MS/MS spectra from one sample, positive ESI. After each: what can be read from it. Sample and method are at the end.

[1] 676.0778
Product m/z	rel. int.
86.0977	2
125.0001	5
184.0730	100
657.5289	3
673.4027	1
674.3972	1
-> Ranked ion formulas (unconfirmed): C20H28N3O19P2+ (68% of fragment height). If right, neutral C20H27N3O19P2, [M+H]+. Under C20H28N3O19P2+: fragments: 184.0730 C5H15NO4P+, 125.0001 C2H6O4P+. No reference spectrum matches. RT 5.1 min.

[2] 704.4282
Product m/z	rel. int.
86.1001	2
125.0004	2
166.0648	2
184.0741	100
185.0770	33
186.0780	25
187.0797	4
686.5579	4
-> Tentative composition C39H63NO8P+. RT 5.2 min.
Peak formulas, by exact mass: 184.0741: C5H15NO4P+

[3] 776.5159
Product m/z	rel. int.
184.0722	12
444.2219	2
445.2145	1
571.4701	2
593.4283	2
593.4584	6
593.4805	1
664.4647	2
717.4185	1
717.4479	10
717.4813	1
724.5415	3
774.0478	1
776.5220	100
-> Tentative composition C42H76NNaO8P+. Likely class: Glycerophospholipids. RT 5.3 min.
Peak formulas, by exact mass: 184.0722: C9H12O4+•; 593.4584: C39H61O4+; 664.4647: C36H68NNaO6P+; 717.4479: C39H67NaO8P+; 717.4813: C40H71NaO7P+; 776.5220: C42H76NNaO8P+ (precursor)

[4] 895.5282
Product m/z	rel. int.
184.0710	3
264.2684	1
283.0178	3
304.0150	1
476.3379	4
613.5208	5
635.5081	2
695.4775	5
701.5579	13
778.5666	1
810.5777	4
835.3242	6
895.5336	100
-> Probably PI 37:4, C46H81O13P, as [M+Na]+. This ion alone may not settle the call. RT 5.6 min.
Peak formulas, by exact mass: 283.0178: C6H13NaO9P+; 613.5208: C40H69O4+; 635.5081: C35H71O9+; 895.5336: C46H81NaO13P+ (precursor)

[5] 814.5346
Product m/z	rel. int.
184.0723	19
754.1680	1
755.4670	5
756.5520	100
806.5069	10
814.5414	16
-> Tentative composition C45H78NNaO8P+. This ion alone may not settle the call. RT 5.6 min.

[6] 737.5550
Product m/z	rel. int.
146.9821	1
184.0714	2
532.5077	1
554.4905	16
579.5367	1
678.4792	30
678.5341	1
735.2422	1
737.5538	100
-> The ion is C40H79N2NaO6P+. RT 5.7 min.

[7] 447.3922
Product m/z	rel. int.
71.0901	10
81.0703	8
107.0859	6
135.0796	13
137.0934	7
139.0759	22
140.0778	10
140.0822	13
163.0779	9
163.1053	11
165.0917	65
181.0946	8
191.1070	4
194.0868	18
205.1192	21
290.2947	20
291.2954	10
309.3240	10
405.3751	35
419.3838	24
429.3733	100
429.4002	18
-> Low-mass fragments fit 165.0917 C10H13O2+, 139.0759 C8H11O2+, 107.0859 C8H11+, 81.0703 C6H9+. No confident formula. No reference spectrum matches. RT 5.9 min.

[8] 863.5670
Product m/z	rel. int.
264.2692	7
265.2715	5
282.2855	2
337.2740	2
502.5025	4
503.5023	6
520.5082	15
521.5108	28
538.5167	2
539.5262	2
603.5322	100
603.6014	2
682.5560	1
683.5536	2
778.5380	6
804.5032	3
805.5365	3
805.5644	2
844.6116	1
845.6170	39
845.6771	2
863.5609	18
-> Tentatively the lipid PI 36:2 (C45H83O13P, [M+H]+). RT 5.9 min.
Peak formulas, by exact mass: 603.5322: C39H71O4+; 863.5609: C45H84O13P+ (precursor)

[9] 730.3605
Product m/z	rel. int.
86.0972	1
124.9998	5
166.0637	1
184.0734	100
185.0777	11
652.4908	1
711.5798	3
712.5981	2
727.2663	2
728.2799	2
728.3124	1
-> Ranked ion formulas (unconfirmed): C33H57NNaO15+ (61% of fragment height). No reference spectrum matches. RT 6.0 min.

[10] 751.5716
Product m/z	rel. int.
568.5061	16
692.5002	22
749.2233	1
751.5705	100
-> Likely formula C41H81N2O6P ([M+Na]+, ion C41H81N2NaO6P+). Likely class: Sphingolipids. RT 6.0 min.
Peak formulas, by exact mass: 692.5002: C38H72NNaO6P+; 751.5705: C41H81N2NaO6P+ (precursor)

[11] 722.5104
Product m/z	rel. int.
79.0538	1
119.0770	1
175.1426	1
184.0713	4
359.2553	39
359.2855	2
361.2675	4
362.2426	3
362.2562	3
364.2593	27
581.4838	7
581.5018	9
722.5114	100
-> The ion is C41H73NO7P+. RT 6.3 min.

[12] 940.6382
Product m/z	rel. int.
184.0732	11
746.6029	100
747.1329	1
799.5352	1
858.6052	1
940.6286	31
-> Tentative composition C53H92NNaO9P+. This ion alone may not settle the call. RT 7.0 min.

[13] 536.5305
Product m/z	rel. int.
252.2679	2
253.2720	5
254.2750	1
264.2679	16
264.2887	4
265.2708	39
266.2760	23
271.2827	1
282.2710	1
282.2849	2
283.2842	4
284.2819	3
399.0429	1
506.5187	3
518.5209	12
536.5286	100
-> Tentative composition C35H68NO2+. The selected precursor is its M+2 isotope peak. RT 7.2 min.

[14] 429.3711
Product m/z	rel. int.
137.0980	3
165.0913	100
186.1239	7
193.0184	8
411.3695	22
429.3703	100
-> Likely formula C29H48O2 ([M+H]+, ion C29H49O2+). A better scan would help confirm this. RT 7.5 min.
Chance of each structure for C29H48O2 [M+H]+: 0.20 Cc1c(C)c2c(c(C)c1O)CCC(C)(C=CCC(C)CCCC(C)CCCC(C)C)O2; 0.03 C=C(C)C(CCC(C)CCCC(C)C)CCC1(C)CCc2c(C)c(O)c(C)c(C)c2O1; 0.77 other
Peak formulas, by exact mass: 165.0913: C10H13O2+; 429.3703: C29H49O2+ (precursor)

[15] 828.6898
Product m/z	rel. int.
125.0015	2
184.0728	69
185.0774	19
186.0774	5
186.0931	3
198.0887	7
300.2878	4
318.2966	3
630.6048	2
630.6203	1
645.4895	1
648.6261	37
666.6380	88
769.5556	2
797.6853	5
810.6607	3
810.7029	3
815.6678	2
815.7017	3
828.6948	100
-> Losses from the precursor: C6H10O5 to 666.6380, C6H12O6 to 648.6261. No confident formula. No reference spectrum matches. RT 7.7 min.

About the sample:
Source given for the study: Homo sapiens/Rattus norvegicus
Method: QTOF positive mode
Data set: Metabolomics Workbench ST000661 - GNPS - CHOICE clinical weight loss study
